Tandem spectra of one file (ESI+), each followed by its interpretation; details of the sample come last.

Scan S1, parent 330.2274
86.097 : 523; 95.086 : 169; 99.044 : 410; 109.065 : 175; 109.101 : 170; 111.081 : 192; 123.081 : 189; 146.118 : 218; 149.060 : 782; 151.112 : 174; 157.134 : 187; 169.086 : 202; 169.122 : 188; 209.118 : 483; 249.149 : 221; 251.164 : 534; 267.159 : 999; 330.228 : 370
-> Ion formula probably C17H32NO5+. RT = 179 s.
Ranked candidates for C17H28O5 [M+NH4]+: Arteether, CCOC1OC2OC3(C)CCC4C(C)CCC(C1C)C24OO3, p=10%; something else, p=90%
Assigned peaks: 86.097 C5H12N+; 95.086 C7H11+; 99.044 C5H7O2+; 109.065 C7H9O+; 109.101 C8H13+; 111.081 C7H11O+; 123.081 C8H11O+; 146.118 C7H16NO2+ loss of C10H16O3; 149.060 C9H9O2+ loss of C8H23NO3; 151.112 C10H15O+ loss of C7H17NO4; 169.086 C9H13O3+ loss of C8H19NO2; 169.122 C10H17O2+ loss of C7H15NO3; 249.149 C15H21O3+ loss of C2H11NO2; 251.164 C15H23O3+ loss of C2H9NO2; 267.159 C15H23O4+ loss of C2H9NO; 330.228 C17H32NO5+ (precursor)

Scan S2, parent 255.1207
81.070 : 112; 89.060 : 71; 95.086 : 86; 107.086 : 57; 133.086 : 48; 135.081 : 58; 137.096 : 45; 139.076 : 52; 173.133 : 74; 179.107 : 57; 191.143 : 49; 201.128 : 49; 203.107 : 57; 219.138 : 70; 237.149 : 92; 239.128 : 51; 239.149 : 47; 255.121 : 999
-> Likely formula C11H20O5 ([M+Na]+, ion C11H20NaO5+). RT = 180 s.
Assigned peaks: 81.070 C6H9+ loss of C5H11NaO5; 89.060 C4H9O2+ loss of C7H11NaO3; 95.086 C7H11+ loss of C4H9NaO5; 107.086 C8H11+ loss of C3H9NaO5; 133.086 C6H13O3+ loss of C5H7NaO2; 135.081 C9H11O+ loss of C2H9NaO4; 137.096 C9H13O+ loss of C2H7NaO4; 139.076 C8H11O2+ loss of C3H9NaO3; 179.107 C11H15O2+ loss of H5NaO3; 255.121 C11H20NaO5+ (precursor)

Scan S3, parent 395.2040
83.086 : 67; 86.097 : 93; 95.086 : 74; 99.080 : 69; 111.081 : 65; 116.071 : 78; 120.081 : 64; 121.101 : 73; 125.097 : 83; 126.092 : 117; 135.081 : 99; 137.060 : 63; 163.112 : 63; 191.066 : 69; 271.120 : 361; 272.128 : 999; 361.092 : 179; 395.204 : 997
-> By mass alone: 137.060 C8H9O2+, 135.081 C9H11O+, 126.092 C7H12NO+, 125.097 C8H13O+, 121.101 C9H13+, 120.081 C8H10N+, 116.071 C5H10NO2+, 111.081 C7H11O+, 99.080 C6H11O+, 95.086 C7H11+, 86.097 C5H12N+, 83.086 C6H11+. No formula scored well. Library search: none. RT = 182 s

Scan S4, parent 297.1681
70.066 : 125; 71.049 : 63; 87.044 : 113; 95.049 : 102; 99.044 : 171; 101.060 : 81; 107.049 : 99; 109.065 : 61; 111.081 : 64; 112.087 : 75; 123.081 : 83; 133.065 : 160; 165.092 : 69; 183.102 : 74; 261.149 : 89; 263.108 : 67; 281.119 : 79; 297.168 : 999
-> By mass alone: 123.081 C8H11O+, 112.087 C5H10N3+, 111.081 C7H11O+, 109.065 C7H9O+, 107.049 C7H7O+, 101.060 C5H9O2+, 99.044 C5H7O2+, 95.049 C6H7O+, 87.044 C4H7O2+, 71.049 C4H7O+, 70.066 C4H8N+. Ranked ion formulas (unconfirmed): C12H21N6O3+ (86% of fragment height). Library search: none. RT = 183 s

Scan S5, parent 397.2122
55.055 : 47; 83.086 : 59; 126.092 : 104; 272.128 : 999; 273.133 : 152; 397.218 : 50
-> Ion formula probably C23H29N2O4+. RT = 183 s.
Assigned peaks: 55.055 C4H7+; 83.086 C6H11+; 126.092 C7H12NO+; 272.128 C16H18NO3+ loss of C7H11NO

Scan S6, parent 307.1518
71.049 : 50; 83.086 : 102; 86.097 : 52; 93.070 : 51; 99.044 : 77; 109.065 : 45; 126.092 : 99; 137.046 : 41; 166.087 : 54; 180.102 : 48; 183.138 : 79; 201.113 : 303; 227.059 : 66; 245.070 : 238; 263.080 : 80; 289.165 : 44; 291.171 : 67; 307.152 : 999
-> By mass alone: 137.046 C5H5N4O+, 126.092 C7H12NO+, 109.065 C7H9O+, 99.044 C5H7O2+, 93.070 C7H9+, 86.097 C5H12N+, 83.086 C6H11+, 71.049 C4H7O+. No formula scored well. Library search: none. RT = 183 s

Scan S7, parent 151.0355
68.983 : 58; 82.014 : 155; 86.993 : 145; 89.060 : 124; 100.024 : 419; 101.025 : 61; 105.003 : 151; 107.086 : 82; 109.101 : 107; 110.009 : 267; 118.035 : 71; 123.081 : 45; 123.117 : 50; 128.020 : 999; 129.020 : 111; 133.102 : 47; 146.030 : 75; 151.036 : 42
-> Likely magnesium adduct ion: MgC5H7N2O2+. RT = 183 s

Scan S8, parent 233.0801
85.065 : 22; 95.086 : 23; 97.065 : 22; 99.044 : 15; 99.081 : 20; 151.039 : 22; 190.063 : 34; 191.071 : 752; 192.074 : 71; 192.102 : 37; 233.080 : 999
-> Losses from the precursor: C2H2O to 191.071. Ranked ion formulas (unconfirmed): C13H13O4+ (74% of fragment height). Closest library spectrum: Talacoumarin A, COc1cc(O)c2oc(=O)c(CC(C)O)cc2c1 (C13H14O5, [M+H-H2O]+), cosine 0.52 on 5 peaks; too weak to name it. RT = 184 s

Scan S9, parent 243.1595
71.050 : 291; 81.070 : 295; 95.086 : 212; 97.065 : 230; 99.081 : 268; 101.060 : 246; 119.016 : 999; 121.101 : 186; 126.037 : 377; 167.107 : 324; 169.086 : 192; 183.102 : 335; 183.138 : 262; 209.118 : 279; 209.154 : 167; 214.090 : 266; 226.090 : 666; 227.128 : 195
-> Losses from the precursor: C2H4O2 to 183.138. By mass alone: 121.101 C9H13+, 101.060 C5H9O2+, 99.081 C6H11O+, 97.065 C6H9O+, 95.086 C7H11+, 81.070 C6H9+, 71.050 C4H7O+. No formula scored well. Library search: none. RT = 184 s

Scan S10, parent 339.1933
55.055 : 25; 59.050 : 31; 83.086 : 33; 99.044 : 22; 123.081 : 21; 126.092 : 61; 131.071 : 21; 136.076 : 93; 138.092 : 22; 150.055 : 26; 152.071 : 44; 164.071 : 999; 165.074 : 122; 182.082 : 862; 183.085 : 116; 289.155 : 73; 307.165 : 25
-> By mass alone: 136.076 C8H10NO+, 126.092 C7H12NO+. No formula scored well. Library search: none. RT = 185 s

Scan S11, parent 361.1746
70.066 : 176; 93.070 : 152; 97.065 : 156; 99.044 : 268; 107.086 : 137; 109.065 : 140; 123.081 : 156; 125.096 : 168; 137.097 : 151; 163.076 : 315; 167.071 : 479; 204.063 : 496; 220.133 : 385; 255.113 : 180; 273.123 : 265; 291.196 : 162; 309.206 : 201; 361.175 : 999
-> By mass alone: 137.097 C9H13O+, 125.096 C8H13O+, 123.081 C8H11O+, 109.065 C7H9O+, 107.086 C8H11+, 99.044 C5H7O2+, 97.065 C6H9O+, 93.070 C7H9+, 70.066 C4H8N+. No formula scored well. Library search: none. RT = 185 s

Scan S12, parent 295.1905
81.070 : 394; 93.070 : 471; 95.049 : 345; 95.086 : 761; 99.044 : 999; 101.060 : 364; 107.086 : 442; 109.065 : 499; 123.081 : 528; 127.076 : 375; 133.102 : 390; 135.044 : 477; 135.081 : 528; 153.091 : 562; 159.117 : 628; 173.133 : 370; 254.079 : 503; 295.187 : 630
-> Likely formula C17H26O4 ([M+H]+, ion C17H27O4+). RT = 186 s.
Assigned peaks: 81.070 C6H9+; 93.070 C7H9+; 95.049 C6H7O+; 95.086 C7H11+; 99.044 C5H7O2+ loss of C12H20O2; 101.060 C5H9O2+ loss of C12H18O2; 107.086 C8H11+ loss of C9H16O4; 109.065 C7H9O+ loss of C10H18O3; 123.081 C8H11O+ loss of C9H16O3; 127.076 C7H11O2+ loss of C10H16O2; 133.102 C10H13+ loss of C7H14O4; 135.044 C8H7O2+ loss of C9H20O2; 135.081 C9H11O+ loss of C8H16O3; 153.091 C9H13O2+ loss of C8H14O2; 159.117 C12H15+ loss of C5H12O4; 173.133 C13H17+ loss of C4H10O4

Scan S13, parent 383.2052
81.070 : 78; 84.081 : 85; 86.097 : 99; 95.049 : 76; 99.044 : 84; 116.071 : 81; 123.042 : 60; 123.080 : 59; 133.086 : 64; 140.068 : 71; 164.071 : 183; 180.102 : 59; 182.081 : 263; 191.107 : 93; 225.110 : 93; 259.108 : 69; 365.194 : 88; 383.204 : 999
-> Losses from the precursor: H2O to 365.194. By mass alone: 133.086 C6H13O3+, 123.080 C8H11O+, 116.071 C5H10NO2+, 99.044 C5H7O2+, 95.049 C6H7O+, 86.097 C5H12N+, 84.081 C5H10N+, 81.070 C6H9+. No formula scored well. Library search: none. RT = 187 s

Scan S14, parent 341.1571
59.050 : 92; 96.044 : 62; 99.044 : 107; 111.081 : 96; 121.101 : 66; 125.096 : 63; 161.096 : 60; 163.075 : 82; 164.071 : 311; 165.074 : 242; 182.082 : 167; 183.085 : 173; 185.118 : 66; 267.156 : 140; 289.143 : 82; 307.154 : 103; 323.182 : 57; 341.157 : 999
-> Losses from the precursor: C2H2O3 to 267.156. By mass alone: 125.096 C8H13O+, 121.101 C9H13+, 111.081 C7H11O+, 99.044 C5H7O2+, 96.044 C5H6NO+, 59.050 C3H7O+. No formula scored well. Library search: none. RT = 187 s

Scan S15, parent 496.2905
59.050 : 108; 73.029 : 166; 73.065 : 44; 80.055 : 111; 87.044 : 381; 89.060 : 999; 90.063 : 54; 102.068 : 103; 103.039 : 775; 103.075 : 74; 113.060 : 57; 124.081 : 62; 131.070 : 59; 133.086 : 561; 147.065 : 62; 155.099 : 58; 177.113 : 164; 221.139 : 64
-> Ion formula probably C26H42NO8+. RT = 188 s.
Assigned peaks: 59.050 C3H7O+; 73.029 C3H5O2+; 73.065 C4H9O+; 87.044 C4H7O2+; 89.060 C4H9O2+; 103.039 C4H7O3+; 103.075 C5H11O2+; 113.060 C6H9O2+; 131.070 C6H11O3+; 133.086 C6H13O3+; 147.065 C6H11O4+; 177.113 C8H17O4+; 221.139 C10H21O5+

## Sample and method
Organism: Homo sapiens
MS platform: Q Exactive
Study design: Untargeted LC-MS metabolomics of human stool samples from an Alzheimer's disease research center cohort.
Material: stool
Project: U19 Stanford ADRC Samples
MassIVE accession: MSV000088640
